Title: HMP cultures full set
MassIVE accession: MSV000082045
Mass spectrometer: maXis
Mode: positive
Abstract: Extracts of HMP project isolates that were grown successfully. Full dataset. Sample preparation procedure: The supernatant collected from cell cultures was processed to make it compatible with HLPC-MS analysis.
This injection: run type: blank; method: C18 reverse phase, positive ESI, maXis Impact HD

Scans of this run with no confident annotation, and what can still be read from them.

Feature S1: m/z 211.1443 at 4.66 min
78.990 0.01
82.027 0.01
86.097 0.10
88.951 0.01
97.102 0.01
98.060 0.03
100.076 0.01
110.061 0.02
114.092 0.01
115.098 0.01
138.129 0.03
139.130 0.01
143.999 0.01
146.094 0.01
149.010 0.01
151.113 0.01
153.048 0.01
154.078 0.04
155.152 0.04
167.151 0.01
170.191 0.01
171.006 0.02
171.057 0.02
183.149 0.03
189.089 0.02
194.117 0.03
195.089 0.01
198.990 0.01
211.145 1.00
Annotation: Tentatively Cyclo(proline-leucine), CC(C)CC1NC(=O)C2CCCN2C1=O or a related isomer (C11H18N2O2, [M+H]+).

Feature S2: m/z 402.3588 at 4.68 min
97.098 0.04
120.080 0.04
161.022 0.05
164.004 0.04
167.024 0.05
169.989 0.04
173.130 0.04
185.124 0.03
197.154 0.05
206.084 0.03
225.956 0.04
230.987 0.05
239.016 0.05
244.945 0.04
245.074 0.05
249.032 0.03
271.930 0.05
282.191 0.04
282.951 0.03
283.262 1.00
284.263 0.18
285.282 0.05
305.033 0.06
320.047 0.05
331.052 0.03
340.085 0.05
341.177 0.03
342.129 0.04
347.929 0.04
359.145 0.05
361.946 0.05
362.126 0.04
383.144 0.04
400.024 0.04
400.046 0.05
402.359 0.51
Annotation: Ion formula probably C23H48NO4+.
Peak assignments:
  120.080 = C8H10N+
  197.154 = C12H21O2+
  283.262 = C18H35O2+
  402.359 = C23H48NO4+ (precursor)

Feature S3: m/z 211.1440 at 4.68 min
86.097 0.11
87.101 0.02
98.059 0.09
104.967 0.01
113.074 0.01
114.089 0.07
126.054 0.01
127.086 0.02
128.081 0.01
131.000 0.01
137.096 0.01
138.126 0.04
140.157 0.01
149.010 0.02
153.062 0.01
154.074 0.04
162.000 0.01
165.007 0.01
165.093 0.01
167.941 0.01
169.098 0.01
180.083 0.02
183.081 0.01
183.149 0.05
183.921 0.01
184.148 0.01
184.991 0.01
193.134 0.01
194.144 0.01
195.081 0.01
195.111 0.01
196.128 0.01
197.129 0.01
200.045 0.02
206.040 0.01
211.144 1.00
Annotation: Tentatively Cyclo(proline-leucine), CC(C)CC1NC(=O)C2CCCN2C1=O or a related isomer (C11H18N2O2, [M+H]+). Class: Carboxylic acids and derivatives.
Peak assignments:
  86.097 = C5H12N+
  98.059 = C5H8NO+
  126.054 = C6H8NO2+ loss of C5H11N
  127.086 = C6H11N2O+ loss of C5H8O
  137.096 = C9H13O+ loss of C2H6N2O
  154.074 = C7H10N2O2+•
  169.098 = C8H13N2O2+ loss of C3H6
  183.149 = C10H19N2O+ loss of CO
  193.134 = C11H17N2O+ loss of H2O
  195.111 = C10H15N2O2+ loss of CH4
  197.129 = C10H17N2O2+ loss of CH2
  211.144 = C11H19N2O2+ (precursor)
Possible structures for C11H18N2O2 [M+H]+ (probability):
  Cyclo(proline-leucine), CC(C)CC1NC(=O)C2CCCN2C1=O (56%)
  CCCCC1NC(=O)C2CCCN2C1=O (6%)
  not listed (38%)

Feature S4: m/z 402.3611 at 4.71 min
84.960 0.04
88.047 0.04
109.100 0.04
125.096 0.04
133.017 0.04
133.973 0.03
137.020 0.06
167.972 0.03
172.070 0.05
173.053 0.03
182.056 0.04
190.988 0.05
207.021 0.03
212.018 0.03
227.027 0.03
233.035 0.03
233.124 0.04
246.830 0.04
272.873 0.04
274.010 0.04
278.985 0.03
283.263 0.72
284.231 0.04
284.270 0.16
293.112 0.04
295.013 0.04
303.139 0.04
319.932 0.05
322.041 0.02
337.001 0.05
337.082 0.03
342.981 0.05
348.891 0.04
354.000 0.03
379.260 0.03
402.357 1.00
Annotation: Tentatively 2-hexadecanoyloxyethyl-bis(2-hydroxyethyl)-methylazanium, CCCCCCCCCCCCCCCC(=O)OCC[N+](C)(CCO)CCO or a related isomer (C23H48NO4, [M]+). A better scan would help confirm this.
Peak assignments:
  109.100 = C8H13+
  125.096 = C8H13O+
  283.263 = C18H35O2+
  402.357 = C23H48NO4+ (precursor)
Possible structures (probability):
  2-hexadecanoyloxyethyl-bis(2-hydroxyethyl)-methylazanium, CCCCCCCCCCCCCCCC(=O)OCC[N+](C)(CCO)CCO as [M]+ (61%)
  2-[2-[2-(methylamino)ethoxy]ethoxy]ethyl hexadecanoate, CCCCCCCCCCCCCCCC(=O)OCCOCCOCCNC as [M+H]+ (3%)
  not listed (36%)

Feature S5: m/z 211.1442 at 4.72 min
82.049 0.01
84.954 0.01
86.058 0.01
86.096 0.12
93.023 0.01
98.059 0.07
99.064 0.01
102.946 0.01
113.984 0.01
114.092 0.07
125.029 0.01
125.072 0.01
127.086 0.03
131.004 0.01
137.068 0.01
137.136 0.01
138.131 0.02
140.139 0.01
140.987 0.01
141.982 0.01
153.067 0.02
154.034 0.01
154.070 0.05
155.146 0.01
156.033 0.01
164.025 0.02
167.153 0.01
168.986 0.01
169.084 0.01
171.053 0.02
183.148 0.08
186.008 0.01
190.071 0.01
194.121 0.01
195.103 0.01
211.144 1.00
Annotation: Tentatively Cyclo(proline-leucine), CC(C)CC1NC(=O)C2CCCN2C1=O or a related isomer (C11H18N2O2, [M+H]+).
Peak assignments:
  86.096 = C5H12N+
  98.059 = C5H8NO+
  125.072 = C6H9N2O+ loss of C5H10O
  127.086 = C6H11N2O+ loss of C5H8O
  167.153 = C10H19N2+ loss of CO2
  183.148 = C10H19N2O+ loss of CO
  211.144 = C11H19N2O2+ (precursor)
Possible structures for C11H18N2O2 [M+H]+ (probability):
  Cyclo(proline-leucine), CC(C)CC1NC(=O)C2CCCN2C1=O (62%)
  not listed (38%)

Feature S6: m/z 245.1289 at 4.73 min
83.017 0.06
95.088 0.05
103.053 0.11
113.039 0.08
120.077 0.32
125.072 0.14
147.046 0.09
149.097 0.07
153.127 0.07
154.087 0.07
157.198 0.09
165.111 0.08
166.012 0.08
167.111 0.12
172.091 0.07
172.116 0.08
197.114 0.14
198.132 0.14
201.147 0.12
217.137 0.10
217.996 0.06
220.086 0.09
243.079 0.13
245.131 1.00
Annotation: Fragments with one fitting formula: 113.039 C9H5+. No formula scored well. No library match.

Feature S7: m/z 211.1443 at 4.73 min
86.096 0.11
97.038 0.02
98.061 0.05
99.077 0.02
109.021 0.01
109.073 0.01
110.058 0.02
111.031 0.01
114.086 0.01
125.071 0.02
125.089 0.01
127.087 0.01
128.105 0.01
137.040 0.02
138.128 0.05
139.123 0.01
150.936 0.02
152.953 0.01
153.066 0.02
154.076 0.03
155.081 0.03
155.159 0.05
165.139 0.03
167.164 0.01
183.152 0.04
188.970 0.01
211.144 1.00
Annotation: Tentatively Cyclo(proline-leucine), CC(C)CC1NC(=O)C2CCCN2C1=O or a related isomer (C11H18N2O2, [M+H]+). Class: Carboxylic acids and derivatives.
Peak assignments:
  86.096 = C5H12N+
  98.061 = C5H8NO+
  111.031 = C5H5NO2+•
  125.071 = C6H9N2O+ loss of C5H10O
  127.087 = C6H11N2O+ loss of C5H8O
  138.128 = C9H16N+ loss of C2H3NO2
  139.123 = C8H15N2+ loss of C3H4O2
  153.066 = C7H9N2O2+ loss of C4H10
  155.081 = C7H11N2O2+ loss of C4H8
  165.139 = C10H17N2+ loss of CH2O2
  211.144 = C11H19N2O2+ (precursor)
Possible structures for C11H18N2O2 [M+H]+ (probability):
  Cyclo(proline-leucine), CC(C)CC1NC(=O)C2CCCN2C1=O (56%)
  CCCCC1NC(=O)C2CCCN2C1=O (7%)
  not listed (37%)

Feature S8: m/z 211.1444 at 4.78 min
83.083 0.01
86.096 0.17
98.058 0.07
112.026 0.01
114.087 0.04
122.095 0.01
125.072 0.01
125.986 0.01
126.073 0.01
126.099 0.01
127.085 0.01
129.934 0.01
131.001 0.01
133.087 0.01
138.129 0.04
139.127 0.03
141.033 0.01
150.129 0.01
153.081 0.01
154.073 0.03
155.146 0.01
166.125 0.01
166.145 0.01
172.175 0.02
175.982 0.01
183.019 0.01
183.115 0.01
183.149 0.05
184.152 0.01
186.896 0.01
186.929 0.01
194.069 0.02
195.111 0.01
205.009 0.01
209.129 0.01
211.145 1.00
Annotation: Tentatively Cyclo(proline-leucine), CC(C)CC1NC(=O)C2CCCN2C1=O or a related isomer (C11H18N2O2, [M+H]+). Class: Carboxylic acids and derivatives.
Peak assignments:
  86.096 = C5H12N+
  122.095 = C8H12N+ loss of C3H7NO2
  125.072 = C6H9N2O+ loss of C5H10O
  127.085 = C6H11N2O+ loss of C5H8O
  154.073 = C7H10N2O2+•
  183.149 = C10H19N2O+ loss of CO
  195.111 = C10H15N2O2+ loss of CH4
  211.145 = C11H19N2O2+ (precursor)
Possible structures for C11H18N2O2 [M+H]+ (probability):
  Cyclo(proline-leucine), CC(C)CC1NC(=O)C2CCCN2C1=O (32%)
  CCCCC1NC(=O)C2CCCN2C1=O (4%)
  not listed (64%)

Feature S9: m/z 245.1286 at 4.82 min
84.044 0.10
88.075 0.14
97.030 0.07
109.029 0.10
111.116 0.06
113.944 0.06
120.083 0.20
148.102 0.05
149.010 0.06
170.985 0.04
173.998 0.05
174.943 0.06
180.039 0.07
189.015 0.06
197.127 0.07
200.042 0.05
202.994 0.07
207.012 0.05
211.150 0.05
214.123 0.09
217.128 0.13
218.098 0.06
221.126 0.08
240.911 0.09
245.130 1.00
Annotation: Fragments with one fitting formula: 111.116 C8H15+, 84.044 C4H6NO+. Commonly read as 84.044 (glutamate or glutamine fragment), though other structures fit. No formula scored well. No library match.

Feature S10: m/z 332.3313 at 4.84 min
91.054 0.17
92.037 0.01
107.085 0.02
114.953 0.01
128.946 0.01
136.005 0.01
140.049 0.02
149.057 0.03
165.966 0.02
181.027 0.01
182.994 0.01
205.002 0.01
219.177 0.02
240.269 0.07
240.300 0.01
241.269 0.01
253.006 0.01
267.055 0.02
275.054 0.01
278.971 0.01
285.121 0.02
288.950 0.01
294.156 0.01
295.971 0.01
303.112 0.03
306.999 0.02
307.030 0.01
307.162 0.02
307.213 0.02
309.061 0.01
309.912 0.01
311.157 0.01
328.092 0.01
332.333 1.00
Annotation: Tentatively Benzyl-dimethyl-tetradecylammonium, CCCCCCCCCCCCCC[N+](C)(C)Cc1ccccc1 or a related isomer (C23H42N, [M]+). Class: Benzene and substituted derivatives.
Peak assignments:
  91.054 = C7H7+
  107.085 = C8H11+
  240.269 = C16H34N+ loss of C7H8
  332.333 = C23H42N+ (precursor)
Possible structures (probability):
  Benzyl-dimethyl-tetradecylammonium, CCCCCCCCCCCCCC[N+](C)(C)Cc1ccccc1 as [M]+ (56%)
  Piptamine(antibiotic), CCCCCCCCCCCCCCCN(C)Cc1ccccc1 as [M+H]+ (5%)
  N-benzylhexadecan-1-amine, CCCCCCCCCCCCCCCCNCc1ccccc1 as [M+H]+ (4%)
  not listed (35%)

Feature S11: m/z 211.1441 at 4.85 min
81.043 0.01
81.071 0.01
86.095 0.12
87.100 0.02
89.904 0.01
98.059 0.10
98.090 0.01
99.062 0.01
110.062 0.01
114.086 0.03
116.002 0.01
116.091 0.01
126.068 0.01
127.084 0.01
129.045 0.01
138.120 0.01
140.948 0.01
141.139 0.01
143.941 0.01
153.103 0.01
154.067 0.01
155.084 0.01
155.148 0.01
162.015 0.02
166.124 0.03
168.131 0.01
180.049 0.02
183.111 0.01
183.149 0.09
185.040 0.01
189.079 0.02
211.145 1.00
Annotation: The ion is C11H19N2O2+.

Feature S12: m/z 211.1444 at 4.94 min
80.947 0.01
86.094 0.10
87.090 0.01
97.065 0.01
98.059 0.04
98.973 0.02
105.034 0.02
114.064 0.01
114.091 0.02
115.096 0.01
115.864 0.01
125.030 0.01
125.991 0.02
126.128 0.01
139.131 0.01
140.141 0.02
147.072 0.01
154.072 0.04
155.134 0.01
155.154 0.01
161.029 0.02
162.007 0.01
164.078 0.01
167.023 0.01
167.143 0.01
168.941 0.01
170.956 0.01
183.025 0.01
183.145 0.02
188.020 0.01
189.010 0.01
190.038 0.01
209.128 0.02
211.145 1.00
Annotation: Ion formula probably C11H19N2O2+.

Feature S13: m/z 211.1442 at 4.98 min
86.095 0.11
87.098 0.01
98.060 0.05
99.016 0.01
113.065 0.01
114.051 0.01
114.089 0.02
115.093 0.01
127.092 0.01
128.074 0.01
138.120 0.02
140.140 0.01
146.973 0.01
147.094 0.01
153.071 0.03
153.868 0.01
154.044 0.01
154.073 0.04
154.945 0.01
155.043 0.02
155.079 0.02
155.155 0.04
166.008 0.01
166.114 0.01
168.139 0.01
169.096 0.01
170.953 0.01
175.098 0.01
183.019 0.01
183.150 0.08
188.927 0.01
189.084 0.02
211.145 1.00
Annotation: The ion is C11H19N2O2+.

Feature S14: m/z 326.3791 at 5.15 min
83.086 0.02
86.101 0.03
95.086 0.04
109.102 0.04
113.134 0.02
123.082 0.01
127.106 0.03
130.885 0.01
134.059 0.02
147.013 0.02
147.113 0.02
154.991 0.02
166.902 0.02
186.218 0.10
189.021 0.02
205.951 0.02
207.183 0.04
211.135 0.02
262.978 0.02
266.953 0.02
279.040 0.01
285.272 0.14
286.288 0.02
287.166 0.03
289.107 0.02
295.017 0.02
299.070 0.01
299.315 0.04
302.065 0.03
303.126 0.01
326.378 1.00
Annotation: The ion is C22H48N+. A better scan would help confirm this.

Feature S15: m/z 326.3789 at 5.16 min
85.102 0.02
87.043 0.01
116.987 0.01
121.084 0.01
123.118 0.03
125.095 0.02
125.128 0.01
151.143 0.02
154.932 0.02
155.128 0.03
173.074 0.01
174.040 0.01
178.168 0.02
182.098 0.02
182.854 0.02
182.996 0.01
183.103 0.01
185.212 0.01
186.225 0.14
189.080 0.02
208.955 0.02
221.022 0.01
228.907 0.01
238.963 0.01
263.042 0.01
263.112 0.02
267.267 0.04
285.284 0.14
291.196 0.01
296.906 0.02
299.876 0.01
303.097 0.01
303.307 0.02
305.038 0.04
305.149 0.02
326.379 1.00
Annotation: Ion formula probably C22H48N+.

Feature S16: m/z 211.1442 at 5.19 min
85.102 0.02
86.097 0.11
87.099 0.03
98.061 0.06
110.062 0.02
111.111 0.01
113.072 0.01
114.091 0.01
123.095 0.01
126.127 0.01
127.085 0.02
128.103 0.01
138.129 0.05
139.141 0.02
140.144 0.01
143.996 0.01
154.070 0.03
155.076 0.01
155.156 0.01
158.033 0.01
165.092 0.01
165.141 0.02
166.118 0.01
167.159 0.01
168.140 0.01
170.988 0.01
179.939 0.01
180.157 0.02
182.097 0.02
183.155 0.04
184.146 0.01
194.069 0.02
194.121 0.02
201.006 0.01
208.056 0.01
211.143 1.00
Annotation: C11H19N2O2+; most likely C11H18N2O2 as [M+H]+. No structure assigned.
